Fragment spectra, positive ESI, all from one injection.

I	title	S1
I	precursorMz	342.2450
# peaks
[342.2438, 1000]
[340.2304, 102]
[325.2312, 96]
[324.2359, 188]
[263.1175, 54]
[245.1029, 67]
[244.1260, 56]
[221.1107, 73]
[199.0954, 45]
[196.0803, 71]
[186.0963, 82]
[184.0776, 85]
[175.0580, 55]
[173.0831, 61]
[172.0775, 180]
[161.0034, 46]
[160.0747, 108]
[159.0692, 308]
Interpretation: Best ion formula, uncertain: C22H32NO2+. This scan alone may not settle the call. It comes off at 5.2 min.

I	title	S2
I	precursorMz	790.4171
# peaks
[790.4144, 172] <C41H56N7O9+ precursor>
[531.3116, 63]
[530.2993, 119]
[384.2305, 149]
[383.2273, 1000]
[365.2221, 64]
[286.1775, 341]
[262.1230, 129]
[261.1267, 107] <C19H17O+>
[233.1351, 104]
[230.1684, 83]
[229.1544, 621] <C11H21N2O3+>
[217.1335, 56] <C13H17N2O+>
[183.1516, 69]
[155.0764, 70]
[136.0778, 64]
[120.0821, 139] <C8H10N+>
[70.0658, 62] <C4H8N+>
Interpretation: Tentatively CCC(C)C(NC(=O)C1CCCN1C(=O)CNC(=O)C1CCCN1C(=O)C(Cc1ccccc1)NC(=O)C1CCCN1C(=O)C(N)Cc1ccc(O)cc1)C(=O)O or a related isomer (C41H55N7O9, [M+H]+). Confidence 0.58. It comes off at 2.9 min.
Chance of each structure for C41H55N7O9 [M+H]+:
- CCC(C)C(NC(=O)C1CCCN1C(=O)CNC(=O)C1CCCN1C(=O)C(Cc1ccccc1)NC(=O)C1CCCN1C(=O)C(N)Cc1ccc(O)cc1)C(=O)O, p=0.58
- CC(C)CC(NC(=O)C1CCCN1C(=O)CNC(=O)C1CCCN1C(=O)C(Cc1ccccc1)NC(=O)C1CCCN1C(=O)C(N)Cc1ccc(O)cc1)C(=O)O (in silico), p=0.03
- other, p=0.39

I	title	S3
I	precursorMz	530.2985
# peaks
[475.1776, 93]
[455.1759, 96]
[440.2060, 104] <C25H30NO6+ (C2H10N4 lost)>
[400.6675, 85]
[383.6780, 88]
[376.1939, 82]
[373.8039, 90]
[363.3778, 80]
[358.1433, 114] <C18H20N3O5+>
[339.1775, 82]
[235.1098, 80]
[230.1528, 138] <C15H20NO+>
[229.1537, 1000] <C11H21N2O3+>
[227.0581, 85]
[212.1083, 85] <C14H14NO+>
[155.0829, 479] <C7H11N2O2+>
[147.1143, 85] <C6H15N2O2+>
[127.0868, 149] <C6H11N2O+>
Interpretation: Tentatively CCC(C)C(NC(=O)C1CCCN1C(=O)CNC(=O)C1CCCN1C(=O)C(N)Cc1ccccc1)C(=O)O or a related isomer (C27H39N5O6, [M+H]+). Likely class: Polypeptides. This scan alone may not settle the call. Confidence 0.52. It comes off at 3.0 min.
Chance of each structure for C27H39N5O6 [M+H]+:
- CCC(C)C(NC(=O)C1CCCN1C(=O)CNC(=O)C1CCCN1C(=O)C(N)Cc1ccccc1)C(=O)O, p=0.29
- CC(C)CC(NC(=O)C1CCCN1C(=O)CNC(=O)C1CCCN1C(=O)C(N)Cc1ccccc1)C(=O)O (in silico), p=0.07
- CCC(C)C(NC(=O)C1CCCN1C(=O)C(Cc1ccccc1)NC(=O)C1CCCN1C(=O)CN)C(=O)O, p=0.03
- other, p=0.61

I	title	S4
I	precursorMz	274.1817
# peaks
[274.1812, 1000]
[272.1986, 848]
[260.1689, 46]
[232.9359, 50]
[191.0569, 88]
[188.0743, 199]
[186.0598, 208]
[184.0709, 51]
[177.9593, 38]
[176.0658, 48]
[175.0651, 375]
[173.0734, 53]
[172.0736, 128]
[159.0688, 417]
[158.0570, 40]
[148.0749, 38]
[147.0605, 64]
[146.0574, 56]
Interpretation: Best ion formula, uncertain: C17H24NO2+. This scan alone may not settle the call. Much of the strong signal is not assigned to this ion. It comes off at 4.9 min.

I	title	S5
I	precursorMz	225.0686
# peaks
[225.0670, 785] <C13H9N2O2+ precursor>
[223.1280, 80]
[208.0767, 152]
[207.0505, 405]
[202.9815, 78]
[197.0701, 142] <C12H9N2O+ (CO lost)>
[196.0849, 83]
[184.9707, 70]
[181.0704, 185]
[180.0632, 152]
[179.0596, 1000] <C12H7N2+ (CH2O2 lost)>
[176.9773, 80]
[175.1304, 80]
[171.0596, 73]
[169.0766, 102] <C11H9N2+ (C2O2 lost)>
[153.0488, 93]
[152.0489, 180] <C11H6N+ (C2H3NO2 lost)>
[120.9568, 62]
Interpretation: [M+H]+ of C13H8N2O2, probably phenazine-1-carboxylic acid, O=C(O)c1cccc2nc3ccccc3nc12. This scan alone may not settle the call. Confidence 0.73. It comes off at 2.9 min.
Chance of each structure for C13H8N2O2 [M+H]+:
- phenazine-1-carboxylic acid, O=C(O)c1cccc2nc3ccccc3nc12, p=0.73
- other, p=0.27

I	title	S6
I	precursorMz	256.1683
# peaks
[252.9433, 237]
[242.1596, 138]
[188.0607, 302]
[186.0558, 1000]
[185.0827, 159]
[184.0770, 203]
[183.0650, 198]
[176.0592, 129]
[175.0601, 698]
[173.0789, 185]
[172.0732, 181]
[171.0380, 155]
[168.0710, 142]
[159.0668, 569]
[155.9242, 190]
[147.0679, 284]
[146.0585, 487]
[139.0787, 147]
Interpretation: Best ion formula, uncertain: C17H22NO+. This scan alone may not settle the call. Much of the strong signal is not assigned to this ion. It comes off at 4.1 min.

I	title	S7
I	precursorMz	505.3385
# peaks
[433.2263, 46]
[380.1654, 66]
[271.1597, 41]
[261.9604, 40]
[254.9921, 33]
[235.1588, 49]
[226.9717, 36]
[191.1535, 34]
[172.1391, 57]
[171.1382, 326] <C10H19O2+>
[158.0086, 46]
[154.1325, 98]
[153.1271, 1000] <C10H17O+>
[135.1143, 162]
[108.0907, 32]
[101.0589, 47] <C5H9O2+>
[97.0626, 42]
[85.9708, 46]
Interpretation: [M+H]+ of C26H48O9; probably Rha-C10-C10, CCCCCCCC(CC(=O)O)OC(=O)CC(CCCCCCC)OC1OC(C)C(O)C(O)C1O or a near isomer. Likely class: Fatty Acyls. This scan alone may not settle the call. Confidence 0.72. It comes off at 4.9 min.
Chance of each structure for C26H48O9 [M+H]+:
- Rha-C10-C10, CCCCCCCC(CC(=O)O)OC(=O)CC(CCCCCCC)OC1OC(C)C(O)C(O)C1O, p=0.72
- other, p=0.28

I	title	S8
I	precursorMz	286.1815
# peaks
[286.1792, 1000] <C18H24NO2+ precursor>
[284.1645, 90]
[270.1824, 158]
[240.1505, 105]
[212.1148, 84]
[201.0794, 85]
[200.0871, 94]
[198.0891, 763] <C13H12NO+ (C5H12O lost)>
[186.0869, 127]
[185.0817, 183]
[184.0768, 178] <C12H10NO+>
[183.0664, 172]
[175.0676, 104]
[173.0842, 87]
[172.0753, 104] <C11H10NO+>
[162.0526, 138]
[159.0663, 520]
[158.0615, 170] <C10H8NO+>
Interpretation: C18H24NO2+; most likely C18H23NO2 as [M+H]+. No structure assigned. Confidence 0.85. It comes off at 3.9 min.
Chance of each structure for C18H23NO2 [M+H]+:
- CCCCCC=CCc1c(C)c(O)c2ccccc2[n+]1[O-], p=0.22
- 1-hydroxy-2-(non-1-en-1-yl)quinolin-4-one, CCCCCCCC=Cc1cc(=O)c2ccccc2n1O, p=0.03
- other, p=0.75

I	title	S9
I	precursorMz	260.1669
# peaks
[260.1653, 1000] <C16H22NO2+ precursor>
[258.1490, 66]
[189.0764, 28]
[188.0698, 80] <C11H10NO2+ (C5H12 lost)>
[186.0542, 83]
[176.0670, 55]
[175.0640, 531]
[174.0529, 19]
[148.0737, 37]
[147.0679, 102]
[146.0593, 96] <C9H8NO+>
Interpretation: C16H22NO2+; most likely C16H21NO2 as [M+H]+. No structure assigned. Confidence 0.79. It comes off at 4.6 min.
Chance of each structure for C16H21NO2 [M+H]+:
- 2-heptyl-3-hydroxy-4(1H)-Quinolone, CCCCCCCc1nc2ccccc2c(O)c1O, p=0.39
- other, p=0.61

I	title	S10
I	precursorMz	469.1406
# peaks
[440.2191, 99]
[435.1118, 92]
[368.8170, 86]
[339.1185, 137]
[337.1728, 108]
[333.9734, 89]
[304.1178, 99]
[273.1720, 121]
[261.0737, 86] <C13H10N4NaO+>
[254.2188, 108]
[247.0641, 153]
[246.0617, 1000] <C13H9N3NaO+>
[241.0499, 108]
[239.1831, 96]
[213.7544, 115]
[212.0884, 105]
[168.1410, 89]
[116.0719, 89]
Interpretation: [2M+Na]+ of C13H9N3O, probably phenazine-1-carboxamide, NC(=O)c1cccc2nc3ccccc3nc12. Likely class: Diazanaphthalenes. This ion alone may not settle the call. Confidence 0.88. It comes off at 3.1 min.

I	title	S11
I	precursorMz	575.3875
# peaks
[496.0359, 117]
[437.0961, 103]
[399.2785, 80] <C28H35N2+>
[315.2228, 247]
[314.2112, 1000] <C20H28NO2+>
[313.1776, 93] <C20H25O3+>
[302.1652, 123]
[300.1851, 80]
[299.1479, 107]
[289.2059, 180]
[288.1942, 626] <C18H26NO2+>
[286.1884, 93]
[285.1920, 130]
[268.0098, 93]
[260.1790, 83]
[159.0682, 100]
[151.1464, 93] <C11H19+>
[148.0437, 80]
Interpretation: Best ion formula, uncertain: C36H51N2O4+. This ion alone may not settle the call. Confidence 0.50. It comes off at 4.6 min.

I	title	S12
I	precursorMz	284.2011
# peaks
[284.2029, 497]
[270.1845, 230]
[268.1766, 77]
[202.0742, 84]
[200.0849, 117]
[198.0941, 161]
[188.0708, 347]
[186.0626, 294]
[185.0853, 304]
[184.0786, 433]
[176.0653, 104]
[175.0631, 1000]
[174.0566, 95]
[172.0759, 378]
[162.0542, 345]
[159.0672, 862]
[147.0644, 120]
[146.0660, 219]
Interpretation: C19H26NO+; most likely C19H25NO as [M+H]+. No structure assigned. Much of the strong signal is not assigned to this ion. It comes off at 4.6 min.

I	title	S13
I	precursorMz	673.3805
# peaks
[673.3809, 1000] <C32H58NaO13+ precursor>
[626.8003, 60]
[528.3179, 87]
[527.3221, 573]
[519.1982, 68]
[503.2431, 254]
[427.0921, 60]
[382.2603, 264]
[381.3803, 90]
[381.2567, 773] <C20H38NaO5+>
[335.1415, 60]
[333.1181, 165]
[317.1142, 60]
[315.1021, 416]
[295.1434, 80]
[211.1285, 152] <C10H20NaO3+>
[169.0451, 130] <C6H10NaO4+>
[127.0459, 63]
Interpretation: C32H58NaO13+; most likely C32H58O13 as [M+Na]+. No structure assigned. This scan alone may not settle the call. Confidence 0.76. It comes off at 4.8 min.
Chance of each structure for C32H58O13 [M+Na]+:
- Rha-Rha-C10-C10, CCCCCCCC(CC(=O)O)OC(=O)CC(CCCCCCC)OC1OC(C)C(O)C(O)C1OC1OC(C)C(O)C(O)C1O, p=0.47
- CCCCCCCC(CC(=O)O)OC(=O)CC(CCCCCCC)OC1OC(C)C(O)C(OC2OC(C)C(O)C(O)C2O)C1O, p=0.04
- CCCCCCCC(CC(=O)O)OC(=O)CC(CCCCCCC)OC1(OC2OC(C)C(O)C(O)C2O)COC(C)C(O)C1O, p=0.04
- CCCCCC(C)C(CC(=O)O)OC(=O)CC(OC1OC(C)C(O)C(O)C1OC1OC(C)C(O)C(O)C1O)C(C)CCCCC, p=0.03
- other, p=0.42

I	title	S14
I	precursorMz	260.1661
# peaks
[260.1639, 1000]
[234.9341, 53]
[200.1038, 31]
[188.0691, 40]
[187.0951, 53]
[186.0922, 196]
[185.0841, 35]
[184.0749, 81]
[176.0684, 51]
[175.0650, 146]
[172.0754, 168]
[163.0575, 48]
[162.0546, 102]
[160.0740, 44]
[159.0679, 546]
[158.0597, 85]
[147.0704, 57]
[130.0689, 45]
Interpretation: Probably not a sample metabolite as such: calcium adduct ion, CaC15H26N+. Confidence 0.70. It comes off at 3.4 min.

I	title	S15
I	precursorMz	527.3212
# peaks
[527.3162, 1000] <C26H48NaO9+ precursor>
[415.2395, 66]
[382.2675, 94]
[381.2607, 571] <C20H38NaO5+>
[358.1925, 90]
[357.1869, 350]
[287.1245, 58]
[269.1063, 75]
[263.1183, 67]
[245.0279, 61]
[229.1375, 58]
[212.1331, 97]
[211.1297, 434] <C10H20NaO3+>
[207.0150, 72] <C6H7O8+>
[203.0232, 89]
[187.0576, 60] <C6H12NaO5+>
[169.0448, 105]
[116.9871, 71]
Interpretation: [M+Na]+ of C26H48O9; probably Rha-C10-C10, CCCCCCCC(CC(=O)O)OC(=O)CC(CCCCCCC)OC1OC(C)C(O)C(O)C1O or a near isomer. Likely class: Fatty Acyls. Confidence 0.70. It comes off at 5.0 min.
Chance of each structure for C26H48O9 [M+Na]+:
- Rha-C10-C10, CCCCCCCC(CC(=O)O)OC(=O)CC(CCCCCCC)OC1OC(C)C(O)C(O)C1O, p=0.70
- CCCCCCCCC(OC(=O)CC(CCCCCCC)OC1OC(C)C(O)C(O)C1O)C(=O)O, p=0.04
- other, p=0.26

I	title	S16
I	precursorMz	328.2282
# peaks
[328.2254, 444] <C21H30NO2+ precursor>
[326.2453, 1000]
[325.2362, 200]
[310.2189, 249] <C21H28NO+ (H2O lost)>
[297.2099, 101]
[242.1495, 115]
[216.1092, 87]
[198.0858, 96]
[188.0640, 204]
[186.0877, 89]
[184.0785, 101]
[176.0705, 181] <C10H10NO2+>
[172.0756, 716] <C11H10NO+>
[162.0547, 134] <C9H8NO2+>
[159.0681, 681]
[158.0651, 80]
[146.0619, 148] <C9H8NO+>
[128.0463, 87]
Interpretation: Composition C21H30NO2+; not identified further. Likely class: Quinolines and derivatives. Confidence 0.93. It comes off at 5.1 min.

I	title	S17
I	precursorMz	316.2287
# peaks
[316.2271, 1000] <C20H30NO2+ precursor>
[314.2117, 492]
[263.1165, 39]
[227.0961, 37]
[202.0906, 42]
[198.0910, 44]
[189.0799, 47]
[188.0700, 140] <C11H10NO2+>
[186.0874, 80]
[176.0680, 90]
[175.0629, 208]
[174.0515, 63]
[172.0760, 86] <C11H10NO+>
[162.0532, 55] <C9H8NO2+>
[160.0731, 38]
[159.0676, 318]
[147.0666, 48]
[146.0585, 62] <C9H8NO+>
Interpretation: C20H30NO2+; most likely C20H29NO2 as [M+H]+. No structure assigned. Likely class: Quinolines and derivatives. Confidence 0.97. It comes off at 5.1 min.
Chance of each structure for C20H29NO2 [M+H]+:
- 1-hydroxy-2-undecylquinolin-4-one, CCCCCCCCCCCc1cc(=O)c2ccccc2n1O, p=0.46
- 3-hydroxy-2-undecyl-1H-quinolin-4-one, CCCCCCCCCCCc1[nH]c2ccccc2c(=O)c1O, p=0.06
- 2-decyl-1-hydroxy-3-methylquinolin-4-one, CCCCCCCCCCc1c(C)c(=O)c2ccccc2n1O, p=0.04
- other, p=0.44

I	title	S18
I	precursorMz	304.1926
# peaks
[302.1785, 50]
[287.1852, 194]
[286.1795, 1000] <C18H24NO2+ (H2O lost)>
[226.1165, 38]
[219.0805, 38]
[210.0893, 50]
[202.0853, 35]
[199.0953, 36]
[198.0909, 106]
[188.0725, 57] <C11H10NO2+>
[185.0831, 40]
[184.0766, 115]
[176.0691, 70] <C10H10NO2+>
[162.0516, 50]
[160.0738, 44]
[159.0705, 94]
[158.0638, 44]
[146.0588, 49] <C9H8NO+>
Interpretation: Best ion formula, uncertain: C18H26NO3+. Confidence 0.61. It comes off at 3.9 min.

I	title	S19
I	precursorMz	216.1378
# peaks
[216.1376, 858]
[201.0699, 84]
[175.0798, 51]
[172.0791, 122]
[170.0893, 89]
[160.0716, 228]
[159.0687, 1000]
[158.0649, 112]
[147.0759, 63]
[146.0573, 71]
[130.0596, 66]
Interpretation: Tentatively 4-pentyl-1H-quinolin-2-one, CCCCCc1cc(=O)[nH]c2ccccc12 or a related isomer (C14H17NO, [M+H]+). Likely class: Quinolines and derivatives. This scan alone may not settle the call. Confidence 0.52. It comes off at 3.3 min.

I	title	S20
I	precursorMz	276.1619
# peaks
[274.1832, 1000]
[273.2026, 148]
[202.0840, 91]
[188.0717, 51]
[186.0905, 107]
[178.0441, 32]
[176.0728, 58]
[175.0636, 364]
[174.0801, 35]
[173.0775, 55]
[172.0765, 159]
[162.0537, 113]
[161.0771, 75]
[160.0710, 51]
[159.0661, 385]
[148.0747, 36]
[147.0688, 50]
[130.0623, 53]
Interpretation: Best ion formula, uncertain: C16H22NO3+. This scan alone may not settle the call. It comes off at 4.3 min.

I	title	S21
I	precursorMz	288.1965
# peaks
[288.1940, 205] <C18H26NO2+ precursor>
[286.1824, 228]
[271.1887, 152]
[270.1854, 1000] <C18H24NO+ (H2O lost)>
[212.1083, 58]
[199.0957, 139]
[198.0881, 169]
[186.0580, 41]
[185.0810, 55]
[184.0759, 101]
[183.0627, 49]
[176.0649, 38]
[175.0675, 52]
[173.0824, 42]
[172.0774, 93] <C11H10NO+>
[160.0734, 110]
[159.0681, 598]
[158.0579, 77]
Interpretation: Best ion formula, uncertain: C18H26NO2+. This scan alone may not settle the call. Confidence 0.82. It comes off at 3.8 min.

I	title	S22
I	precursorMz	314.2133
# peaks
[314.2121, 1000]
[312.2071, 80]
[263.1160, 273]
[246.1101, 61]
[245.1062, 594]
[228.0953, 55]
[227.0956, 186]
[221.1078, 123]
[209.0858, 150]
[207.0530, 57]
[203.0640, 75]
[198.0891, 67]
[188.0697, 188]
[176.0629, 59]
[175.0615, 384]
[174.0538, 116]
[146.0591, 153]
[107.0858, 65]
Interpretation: Best ion formula, uncertain: C20H28NO2+. This scan alone may not settle the call. It comes off at 5.2 min.

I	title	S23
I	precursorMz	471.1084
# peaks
[340.0232, 48]
[320.3696, 73]
[317.0469, 64]
[310.9027, 49]
[273.0479, 115]
[265.0620, 48]
[262.0544, 72]
[254.0463, 57] <C14H8NO4+>
[253.0480, 105]
[248.0527, 65]
[247.0483, 1000]
[246.1436, 104]
[245.1646, 72]
[244.1608, 172]
[237.0391, 69]
[225.0455, 59]
[197.0676, 46]
[189.0705, 62] <C15H9+>
Interpretation: Best ion formula, uncertain: C26H16N4NaO4+. This scan alone may not settle the call. Confidence 0.89. It comes off at 3.4 min.

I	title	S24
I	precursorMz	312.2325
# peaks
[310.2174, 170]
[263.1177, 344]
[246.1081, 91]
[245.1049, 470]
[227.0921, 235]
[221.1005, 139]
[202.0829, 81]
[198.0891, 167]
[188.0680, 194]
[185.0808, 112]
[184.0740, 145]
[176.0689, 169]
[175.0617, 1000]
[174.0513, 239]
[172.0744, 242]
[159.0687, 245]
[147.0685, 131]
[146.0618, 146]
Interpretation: Best ion formula, uncertain: C21H30NO+. This scan alone may not settle the call. Much of the strong signal is not assigned to this ion. It comes off at 5.1 min.

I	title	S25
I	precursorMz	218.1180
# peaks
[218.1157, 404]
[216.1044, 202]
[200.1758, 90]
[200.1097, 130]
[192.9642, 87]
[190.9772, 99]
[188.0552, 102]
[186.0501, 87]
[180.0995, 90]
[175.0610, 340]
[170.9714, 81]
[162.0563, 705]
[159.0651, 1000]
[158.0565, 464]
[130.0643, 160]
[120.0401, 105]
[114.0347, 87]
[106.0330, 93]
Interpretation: Best ion formula, uncertain: C13H16NO2+. Much of the strong signal is not assigned to this ion. It comes off at 3.0 min.

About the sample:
Organism or sample type: Pseudomonas aeruginosa
Acquired on: microTOF LC
Sample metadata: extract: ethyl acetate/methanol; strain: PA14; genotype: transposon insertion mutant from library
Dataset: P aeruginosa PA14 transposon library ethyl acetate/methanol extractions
